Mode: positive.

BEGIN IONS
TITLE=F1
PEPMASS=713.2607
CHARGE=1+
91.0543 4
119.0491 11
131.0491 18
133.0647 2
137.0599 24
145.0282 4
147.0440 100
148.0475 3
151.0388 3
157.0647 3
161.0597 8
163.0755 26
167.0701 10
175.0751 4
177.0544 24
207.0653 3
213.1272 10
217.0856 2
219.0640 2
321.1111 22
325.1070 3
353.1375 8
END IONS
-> By mass alone: 137.0599 C8H9O2+. Ranked ion formulas (unconfirmed): C40H41O12+ 0.14. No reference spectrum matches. Retention time: 4.4 min.

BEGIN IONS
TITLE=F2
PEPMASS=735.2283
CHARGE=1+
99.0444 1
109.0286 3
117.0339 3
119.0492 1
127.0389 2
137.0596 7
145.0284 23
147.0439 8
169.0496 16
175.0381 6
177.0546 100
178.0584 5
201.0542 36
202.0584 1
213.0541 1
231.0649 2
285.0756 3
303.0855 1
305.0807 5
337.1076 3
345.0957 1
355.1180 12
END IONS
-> Tentative composition C38H39O15+. Estimated probability 0.55. Retention time: 4.6 min.
Annotated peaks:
- m/z 137.0596 C8H9O2+
- m/z 145.0284 C9H5O2+
- m/z 147.0439 C9H7O2+
- m/z 169.0496 C8H9O4+
- m/z 175.0381 C10H7O3+
- m/z 177.0546 C10H9O3+
- m/z 201.0542 C12H9O3+
- m/z 305.0807 C19H13O4+
- m/z 355.1180 C20H19O6+

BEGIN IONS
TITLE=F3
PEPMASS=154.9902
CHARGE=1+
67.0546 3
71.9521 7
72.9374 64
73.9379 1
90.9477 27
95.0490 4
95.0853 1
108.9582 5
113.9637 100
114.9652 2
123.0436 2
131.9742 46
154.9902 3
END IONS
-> Likely inorganic or metal-containing ion. Estimated probability 0.80. Retention time: 4.6 min.

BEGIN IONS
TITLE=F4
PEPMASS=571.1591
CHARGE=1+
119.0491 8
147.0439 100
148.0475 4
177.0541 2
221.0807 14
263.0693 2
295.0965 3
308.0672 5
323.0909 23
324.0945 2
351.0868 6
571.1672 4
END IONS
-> Tentative composition C32H27O10+. Estimated probability 0.79. Retention time: 4.5 min.
Annotated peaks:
- m/z 119.0491 C8H7O+
- m/z 147.0439 C9H7O2+
- m/z 221.0807 C12H13O4+
- m/z 323.0909 C19H15O5+
- m/z 351.0868 C20H15O6+

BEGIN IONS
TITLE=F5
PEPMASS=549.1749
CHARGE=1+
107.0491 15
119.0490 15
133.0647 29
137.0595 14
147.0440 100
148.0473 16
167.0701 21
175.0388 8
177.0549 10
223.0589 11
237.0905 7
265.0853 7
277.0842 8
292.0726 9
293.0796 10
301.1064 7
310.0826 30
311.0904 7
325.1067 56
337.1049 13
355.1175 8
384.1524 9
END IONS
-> Likely formula C30H28O10 ([M+H]+, ion C30H29O10+). Estimated probability 0.86. Retention time: 4.4 min.
Annotated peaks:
- m/z 107.0491 C7H7O+
- m/z 119.0490 C8H7O+
- m/z 133.0647 C9H9O+
- m/z 137.0595 C8H9O2+
- m/z 147.0440 C9H7O2+
- m/z 167.0701 C9H11O3+
- m/z 175.0388 C10H7O3+
- m/z 177.0549 C10H9O3+
- m/z 237.0905 C16H13O2+
- m/z 265.0853 C17H13O3+
- m/z 301.1064 C17H17O5+
- m/z 310.0826 C18H14O5+•
- m/z 311.0904 C18H15O5+
- m/z 325.1067 C19H17O5+
- m/z 355.1175 C20H19O6+

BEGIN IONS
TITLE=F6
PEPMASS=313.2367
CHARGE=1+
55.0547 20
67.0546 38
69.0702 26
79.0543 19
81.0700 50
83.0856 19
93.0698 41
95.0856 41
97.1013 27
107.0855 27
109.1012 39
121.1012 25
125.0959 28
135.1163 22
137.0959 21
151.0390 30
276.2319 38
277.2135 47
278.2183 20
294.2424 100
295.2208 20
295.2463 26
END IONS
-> Composition C18H33O4+; not identified further. Estimated probability 0.98. Retention time: 4.5 min.
Annotated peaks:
- m/z 55.0547 C4H7+
- m/z 67.0546 C5H7+
- m/z 69.0702 C5H9+
- m/z 79.0543 C6H7+
- m/z 81.0700 C6H9+
- m/z 83.0856 C6H11+
- m/z 93.0698 C7H9+
- m/z 95.0856 C7H11+
- m/z 97.1013 C7H13+
- m/z 107.0855 C8H11+
- m/z 109.1012 C8H13+
- m/z 121.1012 C9H13+
- m/z 125.0959 C8H13O+
- m/z 135.1163 C10H15+
- m/z 137.0959 C9H13O+

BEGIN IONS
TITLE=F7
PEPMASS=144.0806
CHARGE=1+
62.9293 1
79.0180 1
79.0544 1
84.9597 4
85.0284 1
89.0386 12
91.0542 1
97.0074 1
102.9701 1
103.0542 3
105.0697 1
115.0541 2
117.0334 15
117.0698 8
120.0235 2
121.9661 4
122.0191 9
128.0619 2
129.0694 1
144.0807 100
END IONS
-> Tentative composition C10H10N+. Retention time: 4.4 min.

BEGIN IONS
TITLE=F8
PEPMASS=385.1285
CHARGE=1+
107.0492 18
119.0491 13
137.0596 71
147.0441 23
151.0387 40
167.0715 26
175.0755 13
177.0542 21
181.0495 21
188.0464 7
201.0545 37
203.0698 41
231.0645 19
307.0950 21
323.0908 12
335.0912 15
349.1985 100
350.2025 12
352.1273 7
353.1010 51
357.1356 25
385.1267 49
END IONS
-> Tentative composition C21H21O7+. A better scan would help confirm this. Estimated probability 0.68. Retention time: 4.6 min.
Annotated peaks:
- m/z 107.0492 C7H7O+
- m/z 119.0491 C8H7O+
- m/z 137.0596 C8H9O2+
- m/z 147.0441 C9H7O2+
- m/z 151.0387 C8H7O3+
- m/z 175.0755 C11H11O2+
- m/z 177.0542 C10H9O3+
- m/z 181.0495 C9H9O4+
- m/z 201.0545 C12H9O3+
- m/z 203.0698 C12H11O3+
- m/z 231.0645 C13H11O4+
- m/z 323.0908 C19H15O5+
- m/z 335.0912 C20H15O5+
- m/z 353.1010 C20H17O6+
- m/z 385.1267 C21H21O7+ precursor

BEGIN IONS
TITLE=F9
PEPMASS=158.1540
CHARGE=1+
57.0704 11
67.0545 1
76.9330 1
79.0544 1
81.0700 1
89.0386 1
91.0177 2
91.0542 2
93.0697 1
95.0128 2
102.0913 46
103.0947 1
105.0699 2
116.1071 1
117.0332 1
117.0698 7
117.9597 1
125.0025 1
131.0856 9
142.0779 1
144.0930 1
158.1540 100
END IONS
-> Likely formula C9H19NO ([M+H]+, ion C9H20NO+). A better scan would help confirm this. Estimated probability 0.76. Retention time: 4.6 min.
Annotated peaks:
- m/z 57.0704 C4H9+
- m/z 102.0913 C5H12NO+
- m/z 158.1540 C9H20NO+ precursor

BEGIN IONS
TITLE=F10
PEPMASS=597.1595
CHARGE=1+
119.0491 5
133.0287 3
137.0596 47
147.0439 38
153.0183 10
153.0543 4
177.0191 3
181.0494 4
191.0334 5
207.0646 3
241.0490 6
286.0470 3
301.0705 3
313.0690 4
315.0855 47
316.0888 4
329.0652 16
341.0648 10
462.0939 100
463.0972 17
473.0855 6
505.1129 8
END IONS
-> Likely formula C30H28O13 ([M+H]+, ion C30H29O13+). Estimated probability 0.85. Retention time: 4.5 min.
Annotated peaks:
- m/z 119.0491 C8H7O+
- m/z 137.0596 C8H9O2+
- m/z 147.0439 C9H7O2+
- m/z 153.0183 C7H5O4+
- m/z 153.0543 C8H9O3+
- m/z 181.0494 C9H9O4+
- m/z 191.0334 C10H7O4+
- m/z 241.0490 C14H9O4+
- m/z 315.0855 C17H15O6+
- m/z 329.0652 C17H13O7+
- m/z 341.0648 C18H13O7+
- m/z 462.0939 C25H18O9+•
- m/z 505.1129 C27H21O10+

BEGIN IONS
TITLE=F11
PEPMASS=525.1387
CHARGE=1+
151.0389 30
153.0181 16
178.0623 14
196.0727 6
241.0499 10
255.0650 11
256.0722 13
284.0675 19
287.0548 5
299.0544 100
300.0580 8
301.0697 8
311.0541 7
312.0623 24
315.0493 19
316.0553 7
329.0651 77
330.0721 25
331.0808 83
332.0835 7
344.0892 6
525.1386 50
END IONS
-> Likely formula C27H24O11 ([M+H]+, ion C27H25O11+). Estimated probability 0.81. Retention time: 4.6 min.
Annotated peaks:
- m/z 151.0389 C8H7O3+
- m/z 153.0181 C7H5O4+
- m/z 178.0623 C10H10O3+•
- m/z 241.0499 C14H9O4+
- m/z 255.0650 C15H11O4+
- m/z 256.0722 C15H12O4+•
- m/z 284.0675 C16H12O5+•
- m/z 287.0548 C15H11O6+
- m/z 299.0544 C16H11O6+
- m/z 301.0697 C16H13O6+
- m/z 311.0541 C17H11O6+
- m/z 312.0623 C17H12O6+•
- m/z 315.0493 C16H11O7+
- m/z 329.0651 C17H13O7+
- m/z 330.0721 C17H14O7+•
- m/z 331.0808 C17H15O7+
- m/z 525.1386 C27H25O11+ precursor
Structure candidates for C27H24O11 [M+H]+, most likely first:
- COc1cc(C(=O)C(CO)Oc2c(OC)cc(-c3cc(=O)c4c(O)cc(O)cc4o3)cc2OC)ccc1O (in silico) 0.20
- something else 0.80

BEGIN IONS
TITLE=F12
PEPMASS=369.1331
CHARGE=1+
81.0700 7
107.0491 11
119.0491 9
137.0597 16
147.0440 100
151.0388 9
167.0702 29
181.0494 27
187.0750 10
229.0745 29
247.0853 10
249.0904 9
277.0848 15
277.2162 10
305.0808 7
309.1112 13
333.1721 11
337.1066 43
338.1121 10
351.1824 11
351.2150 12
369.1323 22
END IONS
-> Tentative composition C21H21O6+. Estimated probability 0.78. Retention time: 4.5 min.
Annotated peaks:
- m/z 81.0700 C6H9+
- m/z 107.0491 C7H7O+
- m/z 119.0491 C8H7O+
- m/z 137.0597 C8H9O2+
- m/z 147.0440 C9H7O2+
- m/z 151.0388 C8H7O3+
- m/z 167.0702 C9H11O3+
- m/z 181.0494 C9H9O4+
- m/z 187.0750 C12H11O2+
- m/z 249.0904 C17H13O2+
- m/z 277.0848 C18H13O3+
- m/z 305.0808 C19H13O4+
- m/z 309.1112 C19H17O4+
- m/z 337.1066 C20H17O5+
- m/z 369.1323 C21H21O6+ precursor

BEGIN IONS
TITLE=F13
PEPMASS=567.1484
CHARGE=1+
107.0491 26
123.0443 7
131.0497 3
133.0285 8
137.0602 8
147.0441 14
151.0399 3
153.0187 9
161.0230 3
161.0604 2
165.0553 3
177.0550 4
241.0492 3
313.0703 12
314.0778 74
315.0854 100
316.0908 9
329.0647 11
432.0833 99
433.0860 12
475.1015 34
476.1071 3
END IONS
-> By mass alone: 137.0602 C8H9O2+, 123.0443 C7H7O2+, 107.0491 C7H7O+. No confident formula. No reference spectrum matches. Retention time: 4.5 min.

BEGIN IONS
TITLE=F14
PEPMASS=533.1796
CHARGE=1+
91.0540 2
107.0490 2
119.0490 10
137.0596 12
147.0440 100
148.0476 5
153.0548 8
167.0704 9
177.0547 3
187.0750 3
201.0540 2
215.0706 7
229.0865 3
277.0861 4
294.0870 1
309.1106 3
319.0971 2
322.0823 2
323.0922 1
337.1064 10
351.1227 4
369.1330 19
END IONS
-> Likely formula C30H28O9 ([M+H]+, ion C30H29O9+). Estimated probability 0.78. Retention time: 4.5 min.
Annotated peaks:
- m/z 119.0490 C8H7O+
- m/z 137.0596 C8H9O2+
- m/z 147.0440 C9H7O2+
- m/z 153.0548 C8H9O3+
- m/z 167.0704 C9H11O3+
- m/z 215.0706 C13H11O3+
- m/z 337.1064 C20H17O5+
- m/z 369.1330 C21H21O6+

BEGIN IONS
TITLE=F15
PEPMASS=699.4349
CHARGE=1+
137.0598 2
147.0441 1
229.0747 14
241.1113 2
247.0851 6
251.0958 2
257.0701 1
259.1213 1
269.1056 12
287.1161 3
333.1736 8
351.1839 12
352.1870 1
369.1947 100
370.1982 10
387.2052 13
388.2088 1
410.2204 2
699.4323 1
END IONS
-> Ranked ion formulas (unconfirmed): C39H65NaO7P+ 0.19. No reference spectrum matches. Retention time: 4.4 min.

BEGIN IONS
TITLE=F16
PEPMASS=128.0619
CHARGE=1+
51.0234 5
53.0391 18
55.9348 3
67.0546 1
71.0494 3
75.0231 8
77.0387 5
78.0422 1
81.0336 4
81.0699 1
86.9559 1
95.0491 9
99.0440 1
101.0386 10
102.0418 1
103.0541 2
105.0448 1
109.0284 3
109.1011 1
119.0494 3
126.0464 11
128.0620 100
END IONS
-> By mass alone: 101.0386 C8H5+, 53.0391 C4H5+, 51.0234 C4H3+. Ranked ion formulas (unconfirmed): C5H7FN3+ 0.09. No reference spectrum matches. Retention time: 4.6 min.

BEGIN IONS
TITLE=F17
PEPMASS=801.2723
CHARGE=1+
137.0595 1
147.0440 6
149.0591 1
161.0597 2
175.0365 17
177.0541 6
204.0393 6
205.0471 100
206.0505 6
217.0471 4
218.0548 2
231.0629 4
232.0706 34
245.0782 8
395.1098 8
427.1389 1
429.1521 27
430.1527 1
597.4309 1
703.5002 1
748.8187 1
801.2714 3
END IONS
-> Tentative composition C41H46NaO15+. Estimated probability 0.65. Retention time: 4.5 min.
Annotated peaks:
- m/z 147.0440 C9H7O2+
- m/z 175.0365 C8H8NaO3+
- m/z 177.0541 C10H9O3+
- m/z 205.0471 C9H10NaO4+
- m/z 232.0706 C11H13NaO4+•
- m/z 245.0782 C12H14NaO4+
- m/z 395.1098 C20H20NaO7+
- m/z 429.1521 C21H26NaO8+
- m/z 801.2714 C41H46NaO15+ precursor

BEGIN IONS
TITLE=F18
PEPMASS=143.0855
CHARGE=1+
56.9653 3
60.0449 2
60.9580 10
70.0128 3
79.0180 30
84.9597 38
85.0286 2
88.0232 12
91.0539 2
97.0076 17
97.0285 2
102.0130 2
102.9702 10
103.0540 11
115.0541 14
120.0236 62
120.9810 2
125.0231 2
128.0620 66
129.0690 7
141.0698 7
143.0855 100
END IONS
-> Composition C11H11+; not identified further. May be an in-source fragment. Retention time: 4.6 min.

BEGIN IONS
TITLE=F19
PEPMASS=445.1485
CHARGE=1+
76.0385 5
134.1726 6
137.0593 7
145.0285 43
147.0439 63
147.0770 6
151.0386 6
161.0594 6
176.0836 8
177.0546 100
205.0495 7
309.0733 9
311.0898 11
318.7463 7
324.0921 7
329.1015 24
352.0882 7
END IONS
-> Likely formula C23H24O9 ([M+H]+, ion C23H25O9+). Estimated probability 0.83. Retention time: 4.5 min.
Annotated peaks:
- m/z 137.0593 C8H9O2+
- m/z 145.0285 C9H5O2+
- m/z 147.0439 C9H7O2+
- m/z 151.0386 C8H7O3+
- m/z 161.0594 C10H9O2+
- m/z 177.0546 C10H9O3+
- m/z 205.0495 C11H9O4+
- m/z 329.1015 C18H17O6+
Structure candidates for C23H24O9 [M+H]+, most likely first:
- Diferuloyl glycerol, COc1cc(C=CC(=O)OCC(O)COC(=O)C=Cc2ccc(O)c(OC)c2)ccc1O 0.14
- COc1cc(C=CC(=O)C(O)(C(=O)C=Cc2ccc(O)c(OC)c2)C(O)CO)ccc1O (in silico) 0.13
- something else 0.73

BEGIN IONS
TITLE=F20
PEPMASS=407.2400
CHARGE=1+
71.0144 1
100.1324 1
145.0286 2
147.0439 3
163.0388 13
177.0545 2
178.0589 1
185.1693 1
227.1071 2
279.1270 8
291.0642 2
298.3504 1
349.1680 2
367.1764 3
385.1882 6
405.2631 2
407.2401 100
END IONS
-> Tentative composition C21H36NaO6+. A better scan would help confirm this. Retention time: 4.5 min.

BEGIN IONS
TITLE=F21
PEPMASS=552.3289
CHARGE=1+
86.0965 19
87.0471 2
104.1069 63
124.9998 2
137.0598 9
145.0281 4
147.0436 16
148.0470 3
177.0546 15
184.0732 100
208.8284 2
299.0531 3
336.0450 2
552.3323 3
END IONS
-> Tentatively the lipid LPC 18:2;O2 (C26H50NO9P, [M+H]+). Estimated probability 0.89. Retention time: 4.6 min.
Annotated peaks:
- m/z 86.0965 C5H12N+
- m/z 104.1069 C5H14NO+
- m/z 137.0598 C8H9O2+
- m/z 145.0281 C9H5O2+
- m/z 147.0436 C9H7O2+
- m/z 177.0546 C10H9O3+
- m/z 184.0732 C5H15NO4P+
- m/z 552.3323 C26H51NO9P+ precursor

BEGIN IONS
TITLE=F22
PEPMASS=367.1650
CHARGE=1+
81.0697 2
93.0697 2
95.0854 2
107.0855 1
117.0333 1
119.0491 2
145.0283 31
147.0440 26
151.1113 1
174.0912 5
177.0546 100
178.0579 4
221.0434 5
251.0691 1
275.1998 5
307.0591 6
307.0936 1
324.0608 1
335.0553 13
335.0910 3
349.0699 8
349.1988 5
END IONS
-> [M+H]+ of C21H22N2O4; best candidate, uncertain: COc1ccc2[nH]cc(CCNC(=O)C=Cc3ccc(O)c(OC)c3)c2c1. Estimated probability 0.55. Retention time: 4.4 min.
Annotated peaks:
- m/z 145.0283 C9H5O2+
- m/z 147.0440 C9H7O2+
- m/z 174.0912 C11H12NO+
- m/z 177.0546 C10H9O3+
Structure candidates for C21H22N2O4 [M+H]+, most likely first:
- COc1ccc2[nH]cc(CCNC(=O)C=Cc3ccc(O)c(OC)c3)c2c1 0.55
- something else 0.45

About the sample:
Source given for the study: C57BL/6N
Instrument: Q Exactive
Preparation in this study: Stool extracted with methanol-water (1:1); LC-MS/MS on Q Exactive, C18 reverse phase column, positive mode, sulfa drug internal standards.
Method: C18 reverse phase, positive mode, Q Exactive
Latitude and longitude as deposited: 42.06 N, 87.67 W
Extract: methanol-water (1:1)
Time: post stress
Material: rodent bedding
Title: ONR Primary - Stool
Accession: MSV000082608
